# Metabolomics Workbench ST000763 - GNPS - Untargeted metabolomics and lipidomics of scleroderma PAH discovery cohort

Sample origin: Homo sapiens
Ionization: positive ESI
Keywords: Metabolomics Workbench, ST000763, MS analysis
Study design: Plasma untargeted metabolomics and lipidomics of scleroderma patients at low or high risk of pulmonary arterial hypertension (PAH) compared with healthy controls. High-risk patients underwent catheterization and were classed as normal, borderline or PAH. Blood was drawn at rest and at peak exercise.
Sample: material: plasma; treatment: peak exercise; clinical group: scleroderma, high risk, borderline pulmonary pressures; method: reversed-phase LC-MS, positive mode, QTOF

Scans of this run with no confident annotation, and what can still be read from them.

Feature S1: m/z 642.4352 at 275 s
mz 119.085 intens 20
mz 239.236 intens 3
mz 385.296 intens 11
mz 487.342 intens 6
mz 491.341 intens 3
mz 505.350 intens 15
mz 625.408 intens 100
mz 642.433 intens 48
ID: Formula candidates: C38H60NO7+, score 0.67. Assuming C38H60NO7+: fragments: 625.408 C38H57O7+, 505.350 C30H49O6+, 487.342 C30H47O5+, 385.296 C22H41O5+, 119.085 C9H11+.

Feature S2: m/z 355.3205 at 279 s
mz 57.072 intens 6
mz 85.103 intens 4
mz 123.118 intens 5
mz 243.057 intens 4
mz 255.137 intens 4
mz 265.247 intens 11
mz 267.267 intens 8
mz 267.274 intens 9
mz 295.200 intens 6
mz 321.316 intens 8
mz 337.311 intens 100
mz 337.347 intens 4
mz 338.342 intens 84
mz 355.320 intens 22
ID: Tentative composition C22H43O3+. This scan alone may not settle the call. Estimated probability 0.80.
Structure candidates for C22H42O3 [M+H]+, most likely first: 3-hexyl-4-hydroxy-6-undecyloxan-2-one, CCCCCCCCCCCC1CC(O)C(CCCCCC)C(=O)O1 15% | 4-oxo-docosanoic acid, CCCCCCCCCCCCCCCCCCC(=O)CCC(=O)O 5% | 10-oxo-docosanoic acid, CCCCCCCCCCCCC(=O)CCCCCCCCC(=O)O 4% | other 76%
Assigned peaks: 267.267 = C18H35O+ (C4H8O2 lost) | 337.311 = C22H41O2+ (H2O lost) | 355.320 = precursor

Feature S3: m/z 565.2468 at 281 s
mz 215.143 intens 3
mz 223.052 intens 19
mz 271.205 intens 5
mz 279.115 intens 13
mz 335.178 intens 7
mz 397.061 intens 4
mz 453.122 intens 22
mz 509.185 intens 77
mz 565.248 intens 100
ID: Tentative composition C29H43O7P2+. Estimated probability 0.58.
Assigned peaks: 223.052 = C11H12O3P+ | 271.205 = C19H27O+ | 279.115 = C15H20O3P+ | 335.178 = C19H28O3P+ | 397.061 = C17H19O7P2+ | 453.122 = C21H27O7P2+ | 509.185 = C25H35O7P2+ (C4H8 lost) | 565.248 = precursor

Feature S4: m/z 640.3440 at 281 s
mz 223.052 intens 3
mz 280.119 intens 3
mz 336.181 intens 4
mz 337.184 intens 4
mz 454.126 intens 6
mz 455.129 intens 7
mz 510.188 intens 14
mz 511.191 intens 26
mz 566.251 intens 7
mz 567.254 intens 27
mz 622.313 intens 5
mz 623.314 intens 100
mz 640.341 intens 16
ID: Formula candidates: C31H50N3O11+, score 0.14.

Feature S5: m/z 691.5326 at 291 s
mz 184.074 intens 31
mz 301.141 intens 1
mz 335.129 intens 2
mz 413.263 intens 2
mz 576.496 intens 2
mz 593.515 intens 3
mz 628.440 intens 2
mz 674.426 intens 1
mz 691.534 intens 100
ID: Likely the lipid SM 32:1;O3 (C37H75N2O7P, [M+H]+). This scan alone may not settle the call. Estimated probability 0.75.
Assigned peaks: 184.074 = C5H15NO4P+ | 691.534 = precursor

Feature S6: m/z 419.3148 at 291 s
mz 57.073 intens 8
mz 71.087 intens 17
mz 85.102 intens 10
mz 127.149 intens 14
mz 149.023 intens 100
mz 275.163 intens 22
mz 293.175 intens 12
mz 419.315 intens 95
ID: [M+H]+ of C26H42O4; probably Diisononyl phthalate, CC(C)CCCCCCOC(=O)c1ccccc1C(=O)OCCCCCCC(C)C or a near isomer. Likely class: Benzene and substituted derivatives. Estimated probability 0.76.
Structure candidates for C26H42O4 [M+H]+, most likely first: Diisononyl phthalate, CC(C)CCCCCCOC(=O)c1ccccc1C(=O)OCCCCCCC(C)C 76% | Bis(3,5,5-trimethylhexyl) phthalate, CC(CCOC(=O)c1ccccc1C(=O)OCCC(C)CC(C)(C)C)CC(C)(C)C 8% | other 16%
Assigned peaks: 85.102 = C6H13+ | 127.149 = C9H19+ | 149.023 = C8H5O3+ | 275.163 = C17H23O3+ | 293.175 = C17H25O4+ | 419.315 = precursor

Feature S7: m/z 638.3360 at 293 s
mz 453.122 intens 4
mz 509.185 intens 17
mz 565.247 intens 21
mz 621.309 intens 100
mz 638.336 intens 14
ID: Tentative composition C33H54NO7P2+. Estimated probability 0.59.
Structure candidates for C33H50O7P2 [M+NH4]+, most likely first: CC(C)(C)c1ccc(OP2OCC3(CO2)COP(=O)(Oc2ccc(C(C)(C)C)cc2C(C)(C)C)OC3)c(C(C)(C)C)c1 39% | other 61%
Assigned peaks: 453.122 = C21H27O7P2+ | 509.185 = C25H35O7P2+ | 565.247 = C29H43O7P2+ (C4H11N lost) | 621.309 = C33H51O7P2+ (NH3 lost) | 638.336 = precursor

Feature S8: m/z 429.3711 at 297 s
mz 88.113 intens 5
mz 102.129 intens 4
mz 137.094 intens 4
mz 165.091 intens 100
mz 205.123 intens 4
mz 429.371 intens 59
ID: Composition C29H49O2+; not identified further. This scan alone may not settle the call. Estimated probability 0.95.
Assigned peaks: 165.091 = C10H13O2+ | 205.123 = C13H17O2+ | 429.371 = precursor
